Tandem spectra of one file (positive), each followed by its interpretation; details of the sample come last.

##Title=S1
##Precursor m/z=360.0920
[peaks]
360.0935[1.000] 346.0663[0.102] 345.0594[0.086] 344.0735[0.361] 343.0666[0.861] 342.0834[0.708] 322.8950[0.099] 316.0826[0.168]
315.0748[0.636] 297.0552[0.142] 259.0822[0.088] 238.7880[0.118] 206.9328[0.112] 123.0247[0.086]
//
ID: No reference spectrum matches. Tentative formulas, best first: C18H13F3N3O2+ (73% of fragment height). Neutral losses: NH3 to 343.0666. Elutes at 2.5 min.

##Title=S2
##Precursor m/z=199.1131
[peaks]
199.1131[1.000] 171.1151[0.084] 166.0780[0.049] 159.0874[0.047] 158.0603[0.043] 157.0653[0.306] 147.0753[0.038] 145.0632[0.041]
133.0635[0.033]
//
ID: Best ion formula, uncertain: C14H15O+. Possibly formed in the source. (p = 0.75). Elutes at 2.6 min.
Peak formulas, by exact mass: 133.0635 C9H9O+ (loss of C5H6) | 145.0632 C10H9O+ (loss of C4H6) | 157.0653 C11H9O+ (loss of C3H6) | 171.1151 C13H15+ (loss of CO) | 199.1131 precursor

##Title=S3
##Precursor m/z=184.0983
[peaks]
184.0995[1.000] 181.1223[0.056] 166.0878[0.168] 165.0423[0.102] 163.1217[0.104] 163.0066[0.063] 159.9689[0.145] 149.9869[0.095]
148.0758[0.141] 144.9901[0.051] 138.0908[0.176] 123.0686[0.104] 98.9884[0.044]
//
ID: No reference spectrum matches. No formula scored well. Neutral losses: H2O to 166.0878, 2 H2O to 148.0758. Elutes at 2.6 min.

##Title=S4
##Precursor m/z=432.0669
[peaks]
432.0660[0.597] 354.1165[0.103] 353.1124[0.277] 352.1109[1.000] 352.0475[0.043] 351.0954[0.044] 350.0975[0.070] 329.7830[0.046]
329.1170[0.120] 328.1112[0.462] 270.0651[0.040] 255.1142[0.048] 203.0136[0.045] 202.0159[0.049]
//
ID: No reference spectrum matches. Tentative formulas, best first: C19H18N3O5S2+ (74% of fragment height). Neutral losses: SO3 to 352.1109. Elutes at 2.8 min.

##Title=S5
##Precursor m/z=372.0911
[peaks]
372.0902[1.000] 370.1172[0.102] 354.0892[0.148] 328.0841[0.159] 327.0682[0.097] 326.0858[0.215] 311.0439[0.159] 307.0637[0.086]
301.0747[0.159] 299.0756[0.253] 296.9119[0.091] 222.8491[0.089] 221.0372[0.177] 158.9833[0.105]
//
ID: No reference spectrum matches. No formula scored well. Neutral losses: CH3NO to 327.0682, CH2O2 to 326.0858. Elutes at 2.8 min.

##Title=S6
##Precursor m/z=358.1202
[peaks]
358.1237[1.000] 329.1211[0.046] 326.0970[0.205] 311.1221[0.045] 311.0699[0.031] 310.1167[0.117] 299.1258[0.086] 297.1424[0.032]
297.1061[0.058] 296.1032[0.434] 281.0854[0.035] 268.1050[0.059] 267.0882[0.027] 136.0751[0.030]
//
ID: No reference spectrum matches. Tentative formulas, best first: C18H20N3O3S+ (87% of fragment height). Neutral losses: CH4S to 310.1167. Elutes at 3.0 min.

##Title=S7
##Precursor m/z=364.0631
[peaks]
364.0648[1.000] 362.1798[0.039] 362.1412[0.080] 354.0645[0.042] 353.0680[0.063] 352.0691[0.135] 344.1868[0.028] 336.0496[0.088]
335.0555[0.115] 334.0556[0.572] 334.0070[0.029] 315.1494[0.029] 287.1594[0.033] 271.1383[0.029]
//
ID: Best ion formula, uncertain: C18H13ClFN3NaO+. Another ion of the same compound would help confirm this. Elutes at 3.0 min.

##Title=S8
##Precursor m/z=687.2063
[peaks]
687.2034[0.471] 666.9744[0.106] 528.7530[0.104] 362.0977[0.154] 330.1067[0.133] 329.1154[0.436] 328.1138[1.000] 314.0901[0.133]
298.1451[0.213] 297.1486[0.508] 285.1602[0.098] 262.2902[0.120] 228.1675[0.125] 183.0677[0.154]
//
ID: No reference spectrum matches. No formula scored well. Elutes at 3.3 min.

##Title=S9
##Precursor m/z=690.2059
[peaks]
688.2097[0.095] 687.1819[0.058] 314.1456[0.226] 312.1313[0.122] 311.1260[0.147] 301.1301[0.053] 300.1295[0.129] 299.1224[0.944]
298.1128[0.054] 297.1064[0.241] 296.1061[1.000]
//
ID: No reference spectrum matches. Tentative formulas, best first: C32H36NO16+ (87% of fragment height). Elutes at 3.9 min.

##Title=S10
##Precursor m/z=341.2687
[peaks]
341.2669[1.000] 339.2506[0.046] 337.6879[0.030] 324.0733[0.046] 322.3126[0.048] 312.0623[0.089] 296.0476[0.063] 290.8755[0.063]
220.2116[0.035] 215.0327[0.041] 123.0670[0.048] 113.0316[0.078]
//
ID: Best ion formula, uncertain: C18H38NaO4+. Another ion of the same compound would help confirm this. Elutes at 4.9 min.

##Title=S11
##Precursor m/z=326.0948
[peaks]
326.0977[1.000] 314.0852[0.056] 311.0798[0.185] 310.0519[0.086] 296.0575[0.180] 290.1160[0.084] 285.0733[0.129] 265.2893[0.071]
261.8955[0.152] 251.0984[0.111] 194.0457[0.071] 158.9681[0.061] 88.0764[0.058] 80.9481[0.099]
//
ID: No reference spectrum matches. No formula scored well. Neutral losses: HCl to 290.1160. Low-mass fragments fit 88.0764 C4H10NO+. Elutes at 6.2 min.

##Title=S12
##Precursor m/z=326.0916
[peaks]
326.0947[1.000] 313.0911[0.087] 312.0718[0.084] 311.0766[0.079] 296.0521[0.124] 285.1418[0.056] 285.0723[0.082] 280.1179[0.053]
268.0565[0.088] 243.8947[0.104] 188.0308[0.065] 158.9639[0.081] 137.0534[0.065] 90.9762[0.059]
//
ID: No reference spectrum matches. No formula scored well. Elutes at 7.2 min.

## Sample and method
Source: Homo sapiens
Acquired on: maXis
This injection: run type: standard
Title: DrugMetabolism
Tags: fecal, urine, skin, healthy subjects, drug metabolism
